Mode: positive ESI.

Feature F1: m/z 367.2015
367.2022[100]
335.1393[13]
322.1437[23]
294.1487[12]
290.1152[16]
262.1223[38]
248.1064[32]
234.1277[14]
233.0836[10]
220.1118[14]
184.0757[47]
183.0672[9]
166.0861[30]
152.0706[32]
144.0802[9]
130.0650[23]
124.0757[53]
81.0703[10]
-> Mass differences fit C2H7N to 322.1437. Ranked ion formulas (unconfirmed): C22H27N2O3+ (score 0.79, explains 91%). If right, neutral C22H26N2O3, [M+H]+. If C22H27N2O3+: main product ions: 322.1437 C20H20NO3+, 294.1487 C19H20NO2+, 262.1223 C18H16NO+, 248.1064 C17H14NO+, 234.1277 C17H16N+, 220.1118 C16H14N+, 184.0757 C12H10NO+, 166.0861 C9H12NO2+, 152.0706 C8H10NO2+, 144.0802 C10H10N+, 130.0650 C9H8N+, 124.0757 C7H10NO+, 81.0703 C6H9+. Retention time: 2.6 min.

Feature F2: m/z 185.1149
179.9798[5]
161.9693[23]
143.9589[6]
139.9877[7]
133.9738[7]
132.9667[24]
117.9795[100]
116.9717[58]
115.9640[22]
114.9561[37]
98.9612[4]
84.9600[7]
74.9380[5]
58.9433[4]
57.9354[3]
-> Reads as inorganic or metal-containing ion. Retention time: 5.0 min.

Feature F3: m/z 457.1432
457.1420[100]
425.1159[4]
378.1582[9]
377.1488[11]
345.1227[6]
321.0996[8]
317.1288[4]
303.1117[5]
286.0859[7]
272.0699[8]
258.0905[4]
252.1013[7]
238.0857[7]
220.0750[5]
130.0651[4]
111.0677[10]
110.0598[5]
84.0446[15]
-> Likely formula C23H24N2O6S ([M+H]+, ion C23H25N2O6S+). Retention time: 2.5 min.
Peak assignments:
- 457.1420: precursor
- 425.1159: C22H21N2O5S+ (loss of CH4O)
- 378.1582: C22H22N2O4+•
- 377.1488: C22H21N2O4+ (loss of CH4O2S)
- 345.1227: C21H17N2O3+ (loss of C2H8O3S)
- 321.0996: C19H15NO4+•
- 317.1288: C20H17N2O2+ (loss of C3H8O4S)
- 303.1117: C19H15N2O2+ (loss of C4H10O4S)
- 286.0859: C19H12NO2+ (loss of C4H13NO4S)
- 272.0699: C18H10NO2+ (loss of C5H15NO4S)
- 258.0905: C18H12NO+ (loss of C5H13NO5S)
- 252.1013: C16H14NO2+
- 238.0857: C15H12NO2+
- 220.0750: C15H10NO+
- 130.0651: C9H8N+
- 110.0598: C6H8NO+
- 84.0446: C4H6NO+

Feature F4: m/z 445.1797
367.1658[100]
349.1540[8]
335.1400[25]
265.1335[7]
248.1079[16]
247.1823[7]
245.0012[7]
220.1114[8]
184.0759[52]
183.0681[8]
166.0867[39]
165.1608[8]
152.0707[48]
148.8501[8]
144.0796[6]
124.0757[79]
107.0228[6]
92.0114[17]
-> Small ions: 166.0867 C9H12NO2+, 152.0707 C8H10NO2+, 124.0757 C7H10NO+. Retention time: 2.6 min.

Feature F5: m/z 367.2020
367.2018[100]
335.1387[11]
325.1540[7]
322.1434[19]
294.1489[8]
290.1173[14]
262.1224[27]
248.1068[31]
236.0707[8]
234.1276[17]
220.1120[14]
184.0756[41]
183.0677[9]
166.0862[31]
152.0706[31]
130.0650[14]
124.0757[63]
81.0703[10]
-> Mass differences fit C3H6 to 325.1540, C2H7N to 322.1434. Ranked ion formulas (unconfirmed): C22H27N2O3+ (score 0.69, explains 96%). If right, neutral C22H26N2O3, [M+H]+. If C22H27N2O3+: peaks explained: 325.1540 C19H21N2O3+, 322.1434 C20H20NO3+, 294.1489 C19H20NO2+, 290.1173 C19H16NO2+, 262.1224 C18H16NO+, 248.1068 C17H14NO+, 236.0707 C15H10NO2+, 234.1276 C17H16N+, 220.1120 C16H14N+, 184.0756 C12H10NO+, 166.0862 C9H12NO2+, 152.0706 C8H10NO2+, 130.0650 C9H8N+, 124.0757 C7H10NO+, 81.0703 C6H9+. Retention time: 2.6 min.

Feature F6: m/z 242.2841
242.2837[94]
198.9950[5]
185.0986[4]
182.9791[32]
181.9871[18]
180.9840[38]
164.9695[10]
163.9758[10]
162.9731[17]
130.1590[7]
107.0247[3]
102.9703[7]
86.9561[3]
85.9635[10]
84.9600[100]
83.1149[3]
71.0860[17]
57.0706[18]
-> Ion formula C16H36N+; adduct and structure open. Some main peaks are unassigned, so the spectrum may be mixed. Retention time: 3.5 min.

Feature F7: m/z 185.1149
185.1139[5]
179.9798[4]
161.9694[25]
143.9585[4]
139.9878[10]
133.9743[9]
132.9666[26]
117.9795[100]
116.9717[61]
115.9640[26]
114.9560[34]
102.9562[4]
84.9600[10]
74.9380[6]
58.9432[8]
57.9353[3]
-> Reads as inorganic or metal-containing ion. Retention time: 5.1 min.

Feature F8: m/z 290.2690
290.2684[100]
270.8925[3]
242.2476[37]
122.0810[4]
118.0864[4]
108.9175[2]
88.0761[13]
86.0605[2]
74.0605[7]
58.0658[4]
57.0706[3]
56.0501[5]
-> Likely formula C16H35NO3 ([M+H]+, ion C16H36NO3+). Likely class: Organonitrogen compounds. Retention time: 3.4 min.
Chance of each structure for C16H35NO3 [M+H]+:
- N,N-bis(2-hydroxyethyl)dodecan-1-amine oxide, CCCCCCCCCCCC[N+]([O-])(CCO)CCO: 0.49
- none of these: 0.51
Peak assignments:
- 290.2684: precursor
- 242.2476: C15H32NO+ (loss of CH4O2)
- 122.0810: C4H12NO3+ (loss of C12H24)
- 118.0864: C5H12NO2+ (loss of C11H24O)
- 88.0761: C4H10NO+
- 86.0605: C4H8NO+
- 74.0605: C3H8NO+
- 58.0658: C3H8N+
- 57.0706: C4H9+
- 56.0501: C3H6N+

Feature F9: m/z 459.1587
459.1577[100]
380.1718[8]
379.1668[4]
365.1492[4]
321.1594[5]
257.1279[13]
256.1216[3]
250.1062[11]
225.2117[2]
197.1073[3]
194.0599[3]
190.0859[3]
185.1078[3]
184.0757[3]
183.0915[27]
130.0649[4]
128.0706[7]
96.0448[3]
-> Small ions: 130.0649 C9H8N+, 128.0706 C6H10NO2+, 96.0448 C5H6NO+. Ranked ion formulas (unconfirmed): C23H27N2O6S+ (score 0.37, explains 90%). Retention time: 2.9 min.

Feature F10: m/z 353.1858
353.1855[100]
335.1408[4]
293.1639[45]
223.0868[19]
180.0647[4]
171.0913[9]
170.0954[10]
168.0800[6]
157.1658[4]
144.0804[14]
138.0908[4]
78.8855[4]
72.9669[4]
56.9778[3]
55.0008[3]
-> Tentatively 3-oxo-coronaridine, CCC1CC2CC3(C(=O)OC)c4[nH]c5ccccc5c4CCN(C2=O)C13 or a related isomer (C21H24N2O3, [M+H]+). Retention time: 3.3 min.
Chance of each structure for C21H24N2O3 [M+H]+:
- 3-oxo-coronaridine, CCC1CC2CC3(C(=O)OC)c4[nH]c5ccccc5c4CCN(C2=O)C13: 0.39
- C=C(CC)CC1CC2(C(=O)OC)c3[nH]c4ccccc4c3CCN2C1=O: 0.06
- none of these: 0.55
Peak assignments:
- 353.1855: precursor
- 293.1639: C19H21N2O+ (loss of C2H4O2)
- 223.0868: C14H11N2O+ (loss of C7H14O2)
- 180.0647: C9H10NO3+ (loss of C12H15N)
- 171.0913: C11H11N2+ (loss of C10H14O3)
- 170.0954: C12H12N+ (loss of C9H13NO3)
- 168.0800: C12H10N+ (loss of C9H15NO3)
- 144.0804: C10H10N+
- 138.0908: C8H12NO+

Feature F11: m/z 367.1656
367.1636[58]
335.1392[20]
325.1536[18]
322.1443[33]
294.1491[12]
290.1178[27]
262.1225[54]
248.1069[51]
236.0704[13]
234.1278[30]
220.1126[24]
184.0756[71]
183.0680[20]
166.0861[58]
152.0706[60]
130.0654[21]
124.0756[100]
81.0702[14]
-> Mass differences fit CH4O to 335.1392, C2H2O to 325.1536, CH3NO to 322.1443. Ranked ion formulas (unconfirmed): C21H23N2O4+ (score 0.89, explains 100%). If right, neutral C21H22N2O4, [M+H]+. If C21H23N2O4+: fragments: 335.1392 C20H19N2O3+, 325.1536 C19H21N2O3+, 322.1443 C20H20NO3+, 294.1491 C19H20NO2+, 290.1178 C19H16NO2+, 262.1225 C18H16NO+, 248.1069 C17H14NO+, 236.0704 C15H10NO2+, 234.1278 C17H16N+, 220.1126 C16H14N+, 184.0756 C12H10NO+, 166.0861 C9H12NO2+, 152.0706 C8H10NO2+, 130.0654 C9H8N+, 124.0756 C7H10NO+, 81.0702 C6H9+. Retention time: 2.6 min.

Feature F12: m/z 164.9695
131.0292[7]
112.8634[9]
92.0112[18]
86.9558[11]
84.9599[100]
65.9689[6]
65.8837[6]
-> Reads as inorganic or metal-containing ion. Retention time: 4.2 min.

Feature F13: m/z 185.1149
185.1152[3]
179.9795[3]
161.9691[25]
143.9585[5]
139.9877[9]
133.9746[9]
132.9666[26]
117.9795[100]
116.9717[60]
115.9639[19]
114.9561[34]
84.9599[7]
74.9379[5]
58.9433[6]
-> Reads as inorganic or metal-containing ion. Retention time: 5.4 min.

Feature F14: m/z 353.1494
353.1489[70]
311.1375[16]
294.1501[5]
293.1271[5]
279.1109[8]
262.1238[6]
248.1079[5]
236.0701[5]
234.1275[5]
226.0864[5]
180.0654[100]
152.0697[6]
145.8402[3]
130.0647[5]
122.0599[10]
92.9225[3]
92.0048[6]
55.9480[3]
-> Best ion formula, uncertain: C20H21N2O4+. Retention time: 2.5 min.
Chance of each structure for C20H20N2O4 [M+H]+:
- COC(=O)C1C2CC(=O)c3[nH]c4ccccc4c3CC1N(C)C=C2C=O: 0.38
- COC(=O)c1c(CC(=O)NCC#Cc2ccccc2)[nH]c(C(C)=O)c1C: 0.09
- COc1cc(NC(=O)NCC#Cc2ccc(C(C)=O)cc2)cc(OC)c1: 0.05
- none of these: 0.48
Peak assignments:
- 353.1489: precursor
- 311.1375: C18H19N2O3+ (loss of C2H2O)
- 294.1501: C19H20NO2+ (loss of CHNO2)
- 293.1271: C18H17N2O2+ (loss of C2H4O2)
- 262.1238: C18H16NO+ (loss of C2H5NO3)
- 248.1079: C17H14NO+ (loss of C3H7NO3)
- 236.0701: C15H10NO2+ (loss of C5H11NO2)
- 234.1275: C17H16N+ (loss of C3H5NO4)
- 226.0864: C14H12NO2+ (loss of C6H9NO2)
- 180.0654: C9H10NO3+ (loss of C11H11NO)
- 152.0697: C8H10NO2+
- 130.0647: C9H8N+
- 122.0599: C7H8NO+

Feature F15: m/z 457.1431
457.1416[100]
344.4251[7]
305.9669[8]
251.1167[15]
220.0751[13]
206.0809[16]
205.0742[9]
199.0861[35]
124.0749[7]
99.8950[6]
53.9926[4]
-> Ranked ion formulas (unconfirmed): C23H25N2O6S+ (score 0.30, explains 70%); C17H26N2NaO11+ (score 0.09, explains 70%). Retention time: 2.8 min.

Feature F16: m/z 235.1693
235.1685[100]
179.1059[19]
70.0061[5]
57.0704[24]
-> Likely formula C15H22O2 ([M+H]+, ion C15H23O2+). Retention time: 4.4 min.
Chance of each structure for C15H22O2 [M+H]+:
- 3,5-Ditert-butyl-4-hydroxybenzaldehyde, CC(C)(C)c1cc(C=O)cc(C(C)(C)C)c1O: 0.32
- 3,5-Di-tert-butylsalicylaldehyde, CC(C)(C)c1cc(C=O)c(O)c(C(C)(C)C)c1: 0.11
- none of these: 0.57
Peak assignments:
- 235.1685: precursor
- 179.1059: C11H15O2+ (loss of C4H8)
- 57.0704: C4H9+ (loss of C11H14O2)

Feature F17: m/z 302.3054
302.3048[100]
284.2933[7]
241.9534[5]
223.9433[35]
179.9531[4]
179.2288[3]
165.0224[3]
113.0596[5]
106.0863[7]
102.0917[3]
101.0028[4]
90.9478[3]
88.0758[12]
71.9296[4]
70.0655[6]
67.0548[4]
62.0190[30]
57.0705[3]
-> Ion formula C18H40NO2+; adduct and structure open. Retention time: 3.9 min.

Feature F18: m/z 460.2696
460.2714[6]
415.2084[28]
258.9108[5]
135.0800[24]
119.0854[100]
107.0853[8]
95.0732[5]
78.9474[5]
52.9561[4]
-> Small ions: 119.0854 C9H11+, 107.0853 C8H11+. Retention time: 3.9 min.

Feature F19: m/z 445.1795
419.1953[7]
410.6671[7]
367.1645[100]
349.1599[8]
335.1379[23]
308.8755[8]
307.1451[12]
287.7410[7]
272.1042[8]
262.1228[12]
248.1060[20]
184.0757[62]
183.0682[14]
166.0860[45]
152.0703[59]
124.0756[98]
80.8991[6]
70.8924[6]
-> Ranked ion formulas (unconfirmed): C23H29N2O5S+ (score 0.56, explains 76%). If right, neutral C23H28N2O5S, [M+H]+. If C23H29N2O5S+: peaks explained: 367.1645 C21H23N2O4+, 335.1379 C20H19N2O3+, 307.1451 C19H19N2O2+, 262.1228 C18H16NO+, 248.1060 C17H14NO+, 184.0757 C12H10NO+, 183.0682 C6H15O4S+, 166.0860 C9H12NO2+, 152.0703 C8H10NO2+, 124.0756 C7H10NO+. Retention time: 2.5 min.

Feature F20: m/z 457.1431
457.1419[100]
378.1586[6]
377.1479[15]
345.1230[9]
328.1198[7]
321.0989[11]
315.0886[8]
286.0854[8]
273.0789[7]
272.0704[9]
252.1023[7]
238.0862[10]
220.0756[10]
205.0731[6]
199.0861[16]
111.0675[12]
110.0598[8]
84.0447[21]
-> Likely formula C23H24N2O6S ([M+H]+, ion C23H25N2O6S+). Retention time: 2.6 min.
Peak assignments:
- 457.1419: precursor
- 378.1586: C22H22N2O4+•
- 377.1479: C22H21N2O4+ (loss of CH4O2S)
- 345.1230: C21H17N2O3+ (loss of C2H8O3S)
- 321.0989: C19H15NO4+•
- 315.0886: C14H19O6S+ (loss of C9H6N2)
- 286.0854: C19H12NO2+ (loss of C4H13NO4S)
- 273.0789: C12H17O5S+ (loss of C11H8N2O)
- 272.0704: C18H10NO2+ (loss of C5H15NO4S)
- 252.1023: C16H14NO2+
- 238.0862: C15H12NO2+
- 220.0756: C15H10NO+
- 205.0731: C11H11NO3+•
- 199.0861: C12H11N2O+
- 110.0598: C6H8NO+
- 84.0447: C4H6NO+

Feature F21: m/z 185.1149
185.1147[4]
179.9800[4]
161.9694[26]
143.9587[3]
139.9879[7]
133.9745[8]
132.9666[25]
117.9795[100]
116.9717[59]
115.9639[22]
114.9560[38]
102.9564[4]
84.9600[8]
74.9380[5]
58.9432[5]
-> Reads as inorganic or metal-containing ion. Retention time: 5.5 min.

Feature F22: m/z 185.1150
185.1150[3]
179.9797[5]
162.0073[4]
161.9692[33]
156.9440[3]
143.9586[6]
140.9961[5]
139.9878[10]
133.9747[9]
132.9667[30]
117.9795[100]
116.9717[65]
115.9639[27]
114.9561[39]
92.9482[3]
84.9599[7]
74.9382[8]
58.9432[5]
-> Reads as inorganic or metal-containing ion. Retention time: 5.0 min.

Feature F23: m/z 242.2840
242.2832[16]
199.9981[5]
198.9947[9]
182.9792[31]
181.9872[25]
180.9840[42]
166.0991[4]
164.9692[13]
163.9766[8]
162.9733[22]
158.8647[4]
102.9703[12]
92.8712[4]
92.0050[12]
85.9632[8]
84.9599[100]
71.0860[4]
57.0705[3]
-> Ion formula C16H36N+; adduct and structure open. Some main peaks are unassigned, so the spectrum may be mixed. Retention time: 3.6 min.

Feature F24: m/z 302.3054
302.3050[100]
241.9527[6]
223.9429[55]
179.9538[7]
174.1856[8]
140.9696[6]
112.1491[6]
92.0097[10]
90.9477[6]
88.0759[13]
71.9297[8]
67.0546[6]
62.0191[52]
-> Ion formula C18H40NO2+; adduct and structure open. Some main peaks are unassigned, so the spectrum may be mixed. Retention time: 4.0 min.

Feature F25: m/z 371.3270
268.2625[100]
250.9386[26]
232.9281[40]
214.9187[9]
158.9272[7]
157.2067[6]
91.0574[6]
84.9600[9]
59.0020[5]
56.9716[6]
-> Best ion formula, uncertain: C21H43N2O3+. Retention time: 4.0 min.
Peak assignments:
- 268.2625: C17H34NO+ (loss of C4H9NO2)

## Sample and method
Acquired on: LTQ Orbitrap
Run type: standard
Material: pure plant-isolated natural compound
Method: positive mode, LTQ Orbitrap
Title: MSMS-Chooser-[PF017811-01]
